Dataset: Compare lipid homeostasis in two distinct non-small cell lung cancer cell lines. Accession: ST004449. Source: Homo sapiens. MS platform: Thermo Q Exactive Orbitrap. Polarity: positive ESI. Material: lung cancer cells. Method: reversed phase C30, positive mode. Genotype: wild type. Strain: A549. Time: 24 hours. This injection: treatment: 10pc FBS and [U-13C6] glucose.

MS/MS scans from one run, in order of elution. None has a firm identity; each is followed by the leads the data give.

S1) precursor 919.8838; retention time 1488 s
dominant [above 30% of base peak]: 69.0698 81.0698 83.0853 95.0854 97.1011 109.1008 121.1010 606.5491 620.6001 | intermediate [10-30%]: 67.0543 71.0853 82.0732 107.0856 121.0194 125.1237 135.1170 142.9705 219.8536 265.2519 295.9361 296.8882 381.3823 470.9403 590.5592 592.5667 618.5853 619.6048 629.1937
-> Small ions: 135.1170 C10H15+, 121.1010 C9H13+, 109.1008 C8H13+, 107.0856 C8H11+, 97.1011 C7H13+, 95.0854 C7H11+, 83.0853 C6H11+, 81.0698 C6H9+, 71.0853 C5H11+, 69.0698 C5H9+, 67.0543 C5H7+.

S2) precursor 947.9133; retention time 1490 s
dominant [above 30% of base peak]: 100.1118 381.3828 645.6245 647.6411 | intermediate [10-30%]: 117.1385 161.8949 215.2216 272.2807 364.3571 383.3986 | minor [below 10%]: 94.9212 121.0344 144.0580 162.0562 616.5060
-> Small ions: 117.1385 C6H17N2+, 100.1118 C6H14N+.

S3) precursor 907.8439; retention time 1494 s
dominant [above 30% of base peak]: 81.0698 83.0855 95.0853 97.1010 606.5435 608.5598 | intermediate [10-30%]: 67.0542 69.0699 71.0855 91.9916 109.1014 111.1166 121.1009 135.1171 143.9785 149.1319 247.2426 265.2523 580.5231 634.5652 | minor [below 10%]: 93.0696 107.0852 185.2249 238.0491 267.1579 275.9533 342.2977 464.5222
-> Small ions: 149.1319 C11H17+, 135.1171 C10H15+, 121.1009 C9H13+, 111.1166 C8H15+, 109.1014 C8H13+, 107.0852 C8H11+, 97.1010 C7H13+, 95.0853 C7H11+, 93.0696 C7H9+, 83.0855 C6H11+, 81.0698 C6H9+, 71.0855 C5H11+, 69.0699 C5H9+, 67.0542 C5H7+. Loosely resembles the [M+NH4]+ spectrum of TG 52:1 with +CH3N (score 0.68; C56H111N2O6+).

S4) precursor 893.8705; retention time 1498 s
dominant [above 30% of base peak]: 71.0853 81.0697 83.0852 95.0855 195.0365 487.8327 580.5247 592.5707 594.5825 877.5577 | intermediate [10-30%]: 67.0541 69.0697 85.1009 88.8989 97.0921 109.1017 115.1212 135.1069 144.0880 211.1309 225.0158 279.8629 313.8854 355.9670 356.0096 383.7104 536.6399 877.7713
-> Small ions: 109.1017 C8H13+, 95.0855 C7H11+, 85.1009 C6H13+, 83.0852 C6H11+, 81.0697 C6H9+, 71.0853 C5H11+, 69.0697 C5H9+, 67.0541 C5H7+.

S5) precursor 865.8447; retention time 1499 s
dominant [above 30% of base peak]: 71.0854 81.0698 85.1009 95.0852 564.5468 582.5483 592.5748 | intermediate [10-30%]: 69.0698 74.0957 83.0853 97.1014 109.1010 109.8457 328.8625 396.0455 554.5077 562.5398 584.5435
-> Small ions: 109.1010 C8H13+, 97.1014 C7H13+, 95.0852 C7H11+, 85.1009 C6H13+, 83.0853 C6H11+, 81.0698 C6H9+, 74.0957 C4H12N+, 71.0854 C5H11+, 69.0698 C5H9+.

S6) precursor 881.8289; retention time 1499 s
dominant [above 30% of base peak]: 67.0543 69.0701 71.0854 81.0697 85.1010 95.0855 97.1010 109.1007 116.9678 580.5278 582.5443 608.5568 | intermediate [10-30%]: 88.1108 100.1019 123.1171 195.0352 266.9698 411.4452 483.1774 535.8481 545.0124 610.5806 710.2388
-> Small ions: 123.1171 C9H15+, 109.1007 C8H13+, 97.1010 C7H13+, 95.0855 C7H11+, 85.1010 C6H13+, 81.0697 C6H9+, 71.0854 C5H11+, 69.0701 C5H9+, 67.0543 C5H7+.

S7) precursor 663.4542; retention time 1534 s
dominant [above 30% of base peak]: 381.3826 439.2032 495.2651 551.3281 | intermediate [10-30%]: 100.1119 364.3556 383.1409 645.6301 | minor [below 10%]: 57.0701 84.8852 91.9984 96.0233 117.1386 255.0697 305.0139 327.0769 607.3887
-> [M+H]+ of C42H63O4P; probably Tris(2,4-di-tert-butylphenyl)phosphate, CC(C)(C)c1ccc(OP(=O)(Oc2ccc(C(C)(C)C)cc2C(C)(C)C)Oc2ccc(C(C)(C)C)cc2C(C)(C)C)c(C(C)(C)C)c1 or a near isomer. Class: Organic phosphoric acids and derivatives.
Candidates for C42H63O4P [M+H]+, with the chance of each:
Tris(2,4-di-tert-butylphenyl)phosphate, CC(C)(C)c1ccc(OP(=O)(Oc2ccc(C(C)(C)C)cc2C(C)(C)C)Oc2ccc(C(C)(C)C)cc2C(C)(C)C)c(C(C)(C)C)c1 40%
tris(3,5-ditert-butylphenyl) phosphate, CC(C)(C)c1cc(OP(=O)(Oc2cc(C(C)(C)C)cc(C(C)(C)C)c2)Oc2cc(C(C)(C)C)cc(C(C)(C)C)c2)cc(C(C)(C)C)c1 3%
something else 57%
Peak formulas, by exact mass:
607.3887 = C38H56O4P+ (C4H8 lost)
551.3281 = C34H48O4P+
495.2651 = C30H40O4P+
439.2032 = C26H32O4P+
383.1409 = C22H24O4P+
327.0769 = C18H16O4P+
57.0701 = C4H9+

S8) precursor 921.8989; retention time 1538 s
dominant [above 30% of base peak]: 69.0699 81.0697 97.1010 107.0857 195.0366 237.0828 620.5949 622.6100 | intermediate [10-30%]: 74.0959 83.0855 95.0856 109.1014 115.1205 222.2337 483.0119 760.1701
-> Small ions: 109.1014 C8H13+, 107.0857 C8H11+, 97.1010 C7H13+, 95.0856 C7H11+, 83.0855 C6H11+, 81.0697 C6H9+, 74.0959 C4H12N+, 69.0699 C5H9+.

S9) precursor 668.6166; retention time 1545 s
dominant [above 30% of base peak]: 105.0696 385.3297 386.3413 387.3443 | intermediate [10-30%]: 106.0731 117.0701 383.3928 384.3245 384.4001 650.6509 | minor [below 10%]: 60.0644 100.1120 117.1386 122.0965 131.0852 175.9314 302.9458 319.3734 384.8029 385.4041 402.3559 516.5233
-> Small ions: 131.0852 C10H11+, 122.0965 C8H12N+, 117.1386 C6H17N2+, 117.0701 C9H9+, 105.0696 C8H9+, 100.1120 C6H14N+.

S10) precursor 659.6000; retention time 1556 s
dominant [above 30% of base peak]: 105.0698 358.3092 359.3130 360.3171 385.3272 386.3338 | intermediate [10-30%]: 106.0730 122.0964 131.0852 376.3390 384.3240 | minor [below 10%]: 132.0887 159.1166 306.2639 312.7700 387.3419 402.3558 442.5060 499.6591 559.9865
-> Small ions: 159.1166 C12H15+, 131.0852 C10H11+, 122.0964 C8H12N+, 105.0698 C8H9+.

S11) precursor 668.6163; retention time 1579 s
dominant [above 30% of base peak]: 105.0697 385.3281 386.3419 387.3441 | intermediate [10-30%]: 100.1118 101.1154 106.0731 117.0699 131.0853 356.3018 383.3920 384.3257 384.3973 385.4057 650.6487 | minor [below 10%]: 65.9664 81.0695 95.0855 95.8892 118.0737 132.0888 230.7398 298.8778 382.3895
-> Small ions: 131.0853 C10H11+, 117.0699 C9H9+, 105.0697 C8H9+, 100.1118 C6H14N+, 95.0855 C7H11+, 81.0695 C6H9+.

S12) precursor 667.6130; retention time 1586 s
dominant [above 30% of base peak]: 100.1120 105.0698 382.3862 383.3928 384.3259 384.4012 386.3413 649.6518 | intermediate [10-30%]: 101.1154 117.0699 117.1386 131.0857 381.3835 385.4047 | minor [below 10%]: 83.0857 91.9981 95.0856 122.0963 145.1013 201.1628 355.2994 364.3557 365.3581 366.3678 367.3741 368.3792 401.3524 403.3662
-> Formula candidates: C44H79N2O2+ (63% of fragment height). Assuming C44H79N2O2+: fragment formulas: 403.3662 C26H47N2O+, 401.3524 C26H45N2O+, 386.3413 C26H44NO+, 385.4047 C25H53O2+, 384.3259 C26H42NO+, 381.3835 C24H49N2O+, 355.2994 C25H39O+, 145.1013 C11H13+, 131.0857 C10H11+, 122.0963 C8H12N+, 117.1386 C6H17N2+, 117.0699 C9H9+, 105.0698 C8H9+, 100.1120 C6H14N+, 83.0857 C6H11+.

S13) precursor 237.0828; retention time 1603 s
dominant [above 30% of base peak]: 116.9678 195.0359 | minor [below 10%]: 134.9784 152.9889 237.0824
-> Likely calcium adduct ion: CaC8H21O3S+.

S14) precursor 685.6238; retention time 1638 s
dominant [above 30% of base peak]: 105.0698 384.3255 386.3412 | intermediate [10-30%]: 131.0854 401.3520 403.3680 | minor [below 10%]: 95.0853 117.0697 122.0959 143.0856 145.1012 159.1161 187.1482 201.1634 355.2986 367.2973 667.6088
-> Ion formula probably C44H81N2O3+.
Candidates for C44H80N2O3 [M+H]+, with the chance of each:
CCCCCCCCCCCCCCCCCC(=O)NCc1cccc(CNC(=O)CCCCCCCCCCC(O)CCCCCC)c1 15%
CCCCCCCCCCCCCCCCCC(=O)NCc1ccc(CNC(=O)CCCCCCCCCCC(O)CCCCCC)cc1 (in silico) 4%
something else 81%
Peak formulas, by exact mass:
403.3680 = C26H47N2O+
401.3520 = C26H45N2O+
386.3412 = C26H44NO+
384.3255 = C26H42NO+
355.2986 = C25H39O+
145.1012 = C11H13+
131.0854 = C10H11+
122.0959 = C8H12N+
117.0697 = C9H9+
105.0698 = C8H9+

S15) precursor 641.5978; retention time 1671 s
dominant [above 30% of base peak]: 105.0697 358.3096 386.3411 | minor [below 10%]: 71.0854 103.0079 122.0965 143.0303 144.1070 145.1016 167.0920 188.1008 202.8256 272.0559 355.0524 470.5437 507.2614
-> Ion C42H77N2O2+, likely [M+H]+ of C42H76N2O2; structure open.
Candidates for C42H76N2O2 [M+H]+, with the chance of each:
CCCCCCCCCCCCCCCCCC(=O)NCc1cccc(CNC(=O)CCCCCCCCCCCCCCC)c1 (in silico) 21%
something else 79%
Peak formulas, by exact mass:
386.3411 = C26H44NO+
358.3096 = C24H40NO+
122.0965 = C8H12N+
105.0697 = C8H9+

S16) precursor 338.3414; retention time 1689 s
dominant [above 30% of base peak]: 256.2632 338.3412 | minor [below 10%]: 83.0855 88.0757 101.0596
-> Ion C22H44NO+, likely [M+H]+ of C22H43NO; structure open.
Candidates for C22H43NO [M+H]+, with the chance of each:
N-cyclohexylhexadecanamide, CCCCCCCCCCCCCCCC(=O)NC1CCCCC1 11%
something else 89%
Peak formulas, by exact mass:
338.3412 = precursor
256.2632 = C16H34NO+ (C6H10 lost)

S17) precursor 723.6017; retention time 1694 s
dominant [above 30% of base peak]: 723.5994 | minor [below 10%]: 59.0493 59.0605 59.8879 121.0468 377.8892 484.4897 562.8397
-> Small ions: 59.0605 C2H7N2+, 59.0493 C3H7O+.

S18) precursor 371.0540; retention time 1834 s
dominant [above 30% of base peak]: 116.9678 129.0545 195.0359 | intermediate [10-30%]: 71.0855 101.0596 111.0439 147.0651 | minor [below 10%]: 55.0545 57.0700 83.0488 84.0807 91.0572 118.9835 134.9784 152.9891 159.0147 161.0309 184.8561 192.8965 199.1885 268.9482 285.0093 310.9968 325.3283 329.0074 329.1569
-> Small ions: 71.0855 C5H11+, 57.0700 C4H9+.

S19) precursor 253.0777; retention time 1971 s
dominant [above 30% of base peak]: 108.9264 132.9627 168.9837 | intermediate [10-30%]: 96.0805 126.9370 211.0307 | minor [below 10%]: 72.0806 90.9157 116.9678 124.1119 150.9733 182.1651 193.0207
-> Losses from the precursor: C3H6 to 211.0307. Small ions: 96.0805 C6H10N+.

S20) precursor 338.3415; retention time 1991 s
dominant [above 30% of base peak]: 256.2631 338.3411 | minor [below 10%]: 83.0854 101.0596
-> Ion C22H44NO+, likely [M+H]+ of C22H43NO; structure open.
Candidates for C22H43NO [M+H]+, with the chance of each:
N-cyclohexylhexadecanamide, CCCCCCCCCCCCCCCC(=O)NC1CCCCC1 11%
something else 89%
Peak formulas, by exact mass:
338.3411 = precursor
256.2631 = C16H34NO+ (C6H10 lost)

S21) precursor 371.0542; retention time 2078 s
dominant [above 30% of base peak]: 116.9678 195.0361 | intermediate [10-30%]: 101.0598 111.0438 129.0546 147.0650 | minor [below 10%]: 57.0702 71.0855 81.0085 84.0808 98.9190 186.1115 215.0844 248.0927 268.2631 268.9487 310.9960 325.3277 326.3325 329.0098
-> Small ions: 129.0546 C6H9O3+, 101.0598 C5H9O2+, 57.0702 C4H9+.
